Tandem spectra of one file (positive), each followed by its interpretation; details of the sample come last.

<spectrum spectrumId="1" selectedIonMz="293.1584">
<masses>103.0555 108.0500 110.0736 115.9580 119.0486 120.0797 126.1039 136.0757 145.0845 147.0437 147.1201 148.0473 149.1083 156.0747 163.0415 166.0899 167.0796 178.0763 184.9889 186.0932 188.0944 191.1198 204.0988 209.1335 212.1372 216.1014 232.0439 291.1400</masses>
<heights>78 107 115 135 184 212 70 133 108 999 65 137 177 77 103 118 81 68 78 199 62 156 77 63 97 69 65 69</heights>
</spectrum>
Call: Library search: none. No confident formula. Low-mass fragments fit 136.0757 C8H10NO+, 120.0797 C8H10N+. Often a marker: 120.0797 (phenylalanine immonium); isomers are possible. Observed at 2.0 min.

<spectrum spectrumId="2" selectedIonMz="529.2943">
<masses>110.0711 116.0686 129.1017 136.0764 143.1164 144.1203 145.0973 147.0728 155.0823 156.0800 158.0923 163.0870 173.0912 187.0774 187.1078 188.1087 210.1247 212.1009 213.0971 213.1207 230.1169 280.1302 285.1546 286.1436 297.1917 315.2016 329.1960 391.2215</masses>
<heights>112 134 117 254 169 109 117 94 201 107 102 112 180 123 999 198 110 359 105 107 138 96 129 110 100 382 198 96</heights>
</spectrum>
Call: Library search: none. No confident formula. Low-mass fragments fit 173.0912 C7H13N2O3+, 156.0800 C11H10N+. Observed at 2.6 min.

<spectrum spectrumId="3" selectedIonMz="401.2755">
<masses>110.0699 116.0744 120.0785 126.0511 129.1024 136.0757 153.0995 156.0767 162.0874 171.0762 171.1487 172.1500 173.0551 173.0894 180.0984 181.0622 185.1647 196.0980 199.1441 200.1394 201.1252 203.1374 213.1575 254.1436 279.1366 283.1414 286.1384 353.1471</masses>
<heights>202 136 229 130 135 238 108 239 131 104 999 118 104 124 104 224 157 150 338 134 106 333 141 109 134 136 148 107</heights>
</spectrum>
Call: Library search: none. No confident formula. Low-mass fragments fit 173.0551 C6H9N2O4+, 171.1487 C9H19N2O+, 136.0757 C8H10NO+, 129.1024 C6H13N2O+. Often a marker: 136.0757 (tyrosine immonium); isomers are possible. Observed at 2.8 min.

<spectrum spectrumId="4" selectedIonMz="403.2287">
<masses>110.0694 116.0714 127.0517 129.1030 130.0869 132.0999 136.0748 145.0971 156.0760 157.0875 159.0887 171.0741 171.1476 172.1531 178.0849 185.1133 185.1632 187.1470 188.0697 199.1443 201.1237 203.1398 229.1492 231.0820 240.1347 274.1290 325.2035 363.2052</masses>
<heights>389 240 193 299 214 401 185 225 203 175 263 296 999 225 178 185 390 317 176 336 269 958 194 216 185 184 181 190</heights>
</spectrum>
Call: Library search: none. No confident formula. Low-mass fragments fit 156.0760 C6H10N3O2+. Observed at 2.8 min.

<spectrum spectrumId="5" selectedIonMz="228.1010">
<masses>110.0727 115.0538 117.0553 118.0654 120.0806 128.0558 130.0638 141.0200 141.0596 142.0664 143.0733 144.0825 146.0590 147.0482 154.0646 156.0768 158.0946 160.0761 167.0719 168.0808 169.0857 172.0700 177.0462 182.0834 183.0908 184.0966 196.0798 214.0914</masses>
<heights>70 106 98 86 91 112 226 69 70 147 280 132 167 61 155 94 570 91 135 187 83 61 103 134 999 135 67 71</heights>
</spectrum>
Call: Tentative composition C14H14NO2+. Much of the strong signal is not assigned to this ion. Observed at 2.8 min.

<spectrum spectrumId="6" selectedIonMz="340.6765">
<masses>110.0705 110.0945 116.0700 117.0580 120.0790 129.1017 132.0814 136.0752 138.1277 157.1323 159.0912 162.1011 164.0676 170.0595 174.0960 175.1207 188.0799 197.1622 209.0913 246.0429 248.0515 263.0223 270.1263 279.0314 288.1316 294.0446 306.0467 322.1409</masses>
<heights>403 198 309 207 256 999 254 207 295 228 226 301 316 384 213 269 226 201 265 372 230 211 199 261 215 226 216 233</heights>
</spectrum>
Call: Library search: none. No confident formula. Low-mass fragments fit 138.1277 C9H16N+, 116.0700 C5H10NO2+, 110.0705 C5H8N3+. Often a marker: 110.0705 (histidine immonium); isomers are possible. Observed at 2.9 min.

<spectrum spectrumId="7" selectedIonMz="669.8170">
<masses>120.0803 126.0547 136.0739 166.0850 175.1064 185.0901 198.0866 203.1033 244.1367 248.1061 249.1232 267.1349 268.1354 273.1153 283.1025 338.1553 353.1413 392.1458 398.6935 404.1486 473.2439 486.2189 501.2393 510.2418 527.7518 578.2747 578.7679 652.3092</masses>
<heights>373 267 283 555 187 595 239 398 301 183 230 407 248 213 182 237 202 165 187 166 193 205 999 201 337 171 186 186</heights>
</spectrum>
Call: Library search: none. No confident formula. Low-mass fragments fit 126.0547 C6H8NO2+, 120.0803 C8H10N+. Often a marker: 120.0803 (phenylalanine immonium); isomers are possible. Observed at 2.9 min.

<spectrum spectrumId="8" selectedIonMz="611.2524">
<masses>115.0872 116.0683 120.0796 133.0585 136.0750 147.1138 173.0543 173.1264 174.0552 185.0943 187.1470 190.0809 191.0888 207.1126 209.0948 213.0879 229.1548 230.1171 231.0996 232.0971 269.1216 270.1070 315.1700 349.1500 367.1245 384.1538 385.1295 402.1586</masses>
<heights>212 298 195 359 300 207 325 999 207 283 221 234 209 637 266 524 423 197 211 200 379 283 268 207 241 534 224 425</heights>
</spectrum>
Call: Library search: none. No confident formula. Low-mass fragments fit 173.0543 C6H9N2O4+, 120.0796 C8H10N+. Often a marker: 120.0796 (phenylalanine immonium); isomers are possible. Observed at 3.0 min.

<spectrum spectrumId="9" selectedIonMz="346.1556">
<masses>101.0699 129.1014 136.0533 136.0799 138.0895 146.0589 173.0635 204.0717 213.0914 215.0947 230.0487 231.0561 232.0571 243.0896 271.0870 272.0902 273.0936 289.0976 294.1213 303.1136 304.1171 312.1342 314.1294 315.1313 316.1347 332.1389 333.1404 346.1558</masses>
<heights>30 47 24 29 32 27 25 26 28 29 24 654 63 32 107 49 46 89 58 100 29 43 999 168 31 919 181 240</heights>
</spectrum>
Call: Tentatively COC(=O)c1cn(C2CC2)c2cc(N3CCNCC3)c(F)cc2c1=O (C18H20FN3O3, [M+H]+). Class: Quinolines and derivatives. Observed at 3.0 min.
Candidates for C18H20FN3O3 [M+H]+, with the chance of each: COC(=O)c1cn(C2CC2)c2cc(N3CCNCC3)c(F)cc2c1=O (0.59) | not listed (0.41)
Fragment ions: m/z 346.1558 precursor | m/z 332.1389 C17H19FN3O3+ (CH2 lost) | m/z 314.1294 C17H17FN3O2+ (CH4O lost) | m/z 312.1342 C17H18N3O3+ (CH3F lost) | m/z 303.1136 C16H16FN2O3+ (C2H5N lost) | m/z 294.1213 C17H16N3O2+ (CH5FO lost) | m/z 289.0976 C15H14FN2O3+ (C3H7N lost) | m/z 271.0870 C15H12FN2O2+ (C3H9NO lost) | m/z 231.0561 C12H8FN2O2+ | m/z 129.1014 C6H13N2O+

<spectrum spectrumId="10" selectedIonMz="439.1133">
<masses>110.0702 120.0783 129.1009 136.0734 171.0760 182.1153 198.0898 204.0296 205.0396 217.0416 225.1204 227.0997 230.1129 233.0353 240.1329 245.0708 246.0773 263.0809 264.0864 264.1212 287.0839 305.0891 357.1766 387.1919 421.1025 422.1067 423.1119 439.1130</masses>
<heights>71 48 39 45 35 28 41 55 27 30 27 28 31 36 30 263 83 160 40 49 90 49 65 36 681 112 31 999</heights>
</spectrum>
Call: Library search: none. No confident formula. Mass differences fit H2O to 421.1025, C6H8O6 to 263.0809. Low-mass fragments fit 171.0760 C7H11N2O3+, 110.0702 C5H8N3+. Observed at 3.0 min.

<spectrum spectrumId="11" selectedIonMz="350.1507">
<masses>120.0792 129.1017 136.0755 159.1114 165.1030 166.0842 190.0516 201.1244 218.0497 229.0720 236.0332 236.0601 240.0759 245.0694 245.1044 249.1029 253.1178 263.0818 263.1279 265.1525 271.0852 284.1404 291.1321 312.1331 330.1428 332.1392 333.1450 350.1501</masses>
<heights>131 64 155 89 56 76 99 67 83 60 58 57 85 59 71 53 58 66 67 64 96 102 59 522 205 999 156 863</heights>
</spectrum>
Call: Tentative composition C17H21FN3O4+. Observed at 3.2 min.
Fragment ions: m/z 350.1501 precursor | m/z 332.1392 C17H19FN3O3+ (H2O lost) | m/z 330.1428 C17H20N3O4+ (HF lost) | m/z 291.1321 C15H19N2O4+ (C2H2FN lost) | m/z 284.1404 C13H19FN3O3+ (C4H2O lost) | m/z 265.1525 C14H21N2O3+ (C3FNO lost) | m/z 263.1279 C15H19O4+ (C2H2FN3 lost) | m/z 263.0818 C13H12FN2O3+ (C4H9NO lost) | m/z 253.1178 C12H17N2O4+ (C5H4FN lost) | m/z 249.1029 C13H14FN2O2+ | m/z 240.0759 C10H11FN3O3+ | m/z 236.0601 C14H7FN3+ | m/z 165.1030 C6H14FN2O2+ | m/z 159.1114 C7H15N2O2+ | m/z 129.1017 C6H13N2O+

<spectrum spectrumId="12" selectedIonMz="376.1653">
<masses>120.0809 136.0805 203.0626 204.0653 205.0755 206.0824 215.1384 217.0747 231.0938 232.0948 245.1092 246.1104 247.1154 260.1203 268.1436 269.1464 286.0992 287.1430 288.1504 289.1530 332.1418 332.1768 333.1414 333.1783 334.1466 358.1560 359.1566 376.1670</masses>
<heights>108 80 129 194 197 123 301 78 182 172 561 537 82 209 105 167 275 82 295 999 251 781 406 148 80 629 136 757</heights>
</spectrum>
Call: Tentative composition C19H23FN3O4+. Class: Quinolines and derivatives. Observed at 3.4 min.
Candidates for C19H22FN3O4 [M+H]+, with the chance of each: Gatifloxacin, COc1c(N2CCNC(C)C2)c(F)cc2c(=O)c(C(=O)O)cn(C3CC3)c12 (0.36) | not listed (0.64)
Fragment ions: m/z 376.1670 precursor | m/z 358.1560 C19H21FN3O3+ (H2O lost) | m/z 332.1768 C18H23FN3O2+ (CO2 lost) | m/z 289.1530 C16H21N2O3+ (C3H2FNO lost) | m/z 288.1504 C16H19FN3O+ (C3H4O3 lost) | m/z 287.1430 C18H20FO2+ (CH3N3O2 lost) | m/z 286.0992 C17H15FO3+• | m/z 260.1203 C16H17FO2+• | m/z 246.1104 C14H16NO3+ | m/z 215.1384 C10H19N2O3+ | m/z 206.0824 C8H13FNO4+

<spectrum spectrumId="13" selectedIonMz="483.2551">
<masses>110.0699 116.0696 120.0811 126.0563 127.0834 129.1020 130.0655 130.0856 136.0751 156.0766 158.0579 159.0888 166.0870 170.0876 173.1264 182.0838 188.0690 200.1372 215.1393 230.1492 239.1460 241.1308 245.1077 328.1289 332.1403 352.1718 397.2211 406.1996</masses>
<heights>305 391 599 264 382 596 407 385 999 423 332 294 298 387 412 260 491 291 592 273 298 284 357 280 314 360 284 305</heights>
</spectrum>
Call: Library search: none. No confident formula. Low-mass fragments fit 130.0655 C9H8N+, 129.1020 C6H13N2O+, 120.0811 C8H10N+, 116.0696 C5H10NO2+. Often a marker: 130.0655 (indole methylene), 120.0811 (phenylalanine immonium); isomers are possible. Observed at 3.5 min.

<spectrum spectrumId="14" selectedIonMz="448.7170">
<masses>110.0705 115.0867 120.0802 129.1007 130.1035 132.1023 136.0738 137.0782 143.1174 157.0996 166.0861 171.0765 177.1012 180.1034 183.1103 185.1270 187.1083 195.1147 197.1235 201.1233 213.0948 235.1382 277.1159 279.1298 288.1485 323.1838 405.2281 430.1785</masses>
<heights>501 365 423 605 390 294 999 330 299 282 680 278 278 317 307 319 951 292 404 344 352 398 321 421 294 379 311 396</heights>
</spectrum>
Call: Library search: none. No confident formula. Low-mass fragments fit 143.1174 C7H15N2O+, 120.0802 C8H10N+, 115.0867 C5H11N2O+, 110.0705 C5H8N3+. Often a marker: 120.0802 (phenylalanine immonium), 110.0705 (histidine immonium); isomers are possible. Observed at 3.5 min.

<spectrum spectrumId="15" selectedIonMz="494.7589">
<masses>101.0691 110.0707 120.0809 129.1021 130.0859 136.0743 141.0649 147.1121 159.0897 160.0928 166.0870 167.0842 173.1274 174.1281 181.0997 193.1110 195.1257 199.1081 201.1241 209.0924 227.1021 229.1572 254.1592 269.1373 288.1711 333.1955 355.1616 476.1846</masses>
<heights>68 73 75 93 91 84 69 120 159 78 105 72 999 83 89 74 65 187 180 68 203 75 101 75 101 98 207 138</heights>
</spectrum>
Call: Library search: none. No confident formula. Low-mass fragments fit 147.1121 C6H15N2O2+, 141.0649 C6H9N2O2+, 130.0859 C6H12NO2+, 129.1021 C6H13N2O+, 120.0809 C8H10N+, 110.0707 C5H8N3+. Observed at 3.6 min.

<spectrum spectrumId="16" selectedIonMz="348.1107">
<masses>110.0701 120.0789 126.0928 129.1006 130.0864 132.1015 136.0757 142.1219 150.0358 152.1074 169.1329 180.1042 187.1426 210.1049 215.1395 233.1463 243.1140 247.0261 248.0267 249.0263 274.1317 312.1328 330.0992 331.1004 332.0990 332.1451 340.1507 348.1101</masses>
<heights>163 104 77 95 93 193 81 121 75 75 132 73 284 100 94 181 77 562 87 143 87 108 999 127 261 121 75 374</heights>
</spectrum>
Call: C17H19ClN3O3+; most likely C17H18ClN3O3 as [M+H]+. No structure assigned. Observed at 3.6 min.
Candidates for C17H18ClN3O3 [M+H]+, with the chance of each: O=C(O)c1cn(C2CC2)c2cc(Cl)c(N3CCNCC3)cc2c1=O (0.12) | ONC(=NCC1CCCO1)c1ccc(Oc2ccc(Cl)cc2)nc1 (0.05) | not listed (0.83)
Fragment ions: m/z 348.1101 precursor | m/z 330.0992 C17H17ClN3O2+ (H2O lost) | m/z 312.1328 C17H18N3O3+ (HCl lost) | m/z 247.0261 C12H8ClN2O2+ | m/z 152.1074 C9H14NO+ | m/z 136.0757 C8H10NO+ | m/z 132.1015 C6H14NO2+ | m/z 130.0864 C6H12NO2+ | m/z 110.0701 C5H8N3+

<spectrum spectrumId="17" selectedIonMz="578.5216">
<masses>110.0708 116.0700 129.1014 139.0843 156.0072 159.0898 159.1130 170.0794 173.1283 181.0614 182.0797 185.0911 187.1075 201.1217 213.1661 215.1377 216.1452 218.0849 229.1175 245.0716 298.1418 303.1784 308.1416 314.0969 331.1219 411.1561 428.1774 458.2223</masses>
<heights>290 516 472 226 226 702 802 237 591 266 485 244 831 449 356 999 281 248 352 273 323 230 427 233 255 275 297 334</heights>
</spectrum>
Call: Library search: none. No confident formula. Low-mass fragments fit 116.0700 C5H10NO2+, 110.0708 C5H8N3+. Often a marker: 110.0708 (histidine immonium); isomers are possible. Observed at 3.7 min.

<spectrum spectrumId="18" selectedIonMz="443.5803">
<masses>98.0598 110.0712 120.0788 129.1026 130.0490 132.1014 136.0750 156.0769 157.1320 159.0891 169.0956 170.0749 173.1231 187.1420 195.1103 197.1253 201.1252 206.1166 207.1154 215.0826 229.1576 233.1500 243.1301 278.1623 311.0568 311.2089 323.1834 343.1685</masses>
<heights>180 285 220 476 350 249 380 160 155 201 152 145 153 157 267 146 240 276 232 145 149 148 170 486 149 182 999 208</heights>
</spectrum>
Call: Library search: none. No confident formula. Low-mass fragments fit 132.1014 C6H14NO2+, 130.0490 C5H8NO3+, 129.1026 C6H13N2O+, 98.0598 C5H8NO+. Observed at 3.7 min.

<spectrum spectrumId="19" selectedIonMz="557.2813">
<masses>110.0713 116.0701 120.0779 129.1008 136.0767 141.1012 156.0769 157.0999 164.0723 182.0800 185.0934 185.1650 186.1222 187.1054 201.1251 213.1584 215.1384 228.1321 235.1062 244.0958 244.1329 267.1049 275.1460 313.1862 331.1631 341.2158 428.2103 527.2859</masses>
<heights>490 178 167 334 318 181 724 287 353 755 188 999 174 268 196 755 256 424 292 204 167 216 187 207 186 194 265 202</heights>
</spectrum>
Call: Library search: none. No confident formula. Low-mass fragments fit 157.0999 C12H13+, 116.0701 C5H10NO2+. Observed at 3.8 min.

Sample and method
Organisms in the study include: Homo sapiens, Rattus norvegicus
Instrument: maXis
Preparation in this study: Stool extracts, C18 reversed-phase UHPLC, Bruker maXis Impact QTOF, positive polarity LC-MS/MS.
Sample: method: C18 RP-UHPLC, positive mode, Bruker maXis Impact; material: stool
Dataset: Global Stool Dataset - C18-LC-MS/MS Positive polarity
Repository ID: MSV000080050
